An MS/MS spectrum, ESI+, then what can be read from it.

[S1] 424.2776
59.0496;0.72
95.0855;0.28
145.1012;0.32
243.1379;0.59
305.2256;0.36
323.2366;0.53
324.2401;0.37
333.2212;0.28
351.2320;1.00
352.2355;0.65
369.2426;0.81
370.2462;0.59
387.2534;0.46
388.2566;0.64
Likely formula C24H38O6 ([M+H]+, ion C24H39O6+). Likely class: Steroids and steroid derivatives. What was isolated is the M+1 isotope of that ion. It comes off at 4.2 min.

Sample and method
Source: Homo sapiens
MS platform: Q Exactive
Study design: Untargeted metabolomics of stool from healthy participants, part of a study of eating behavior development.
Extract: ethanol-water (9:1)
Method: C18 RP-UHPLC, Q Exactive, positive mode
Material: stool
Clinical group: healthy
Data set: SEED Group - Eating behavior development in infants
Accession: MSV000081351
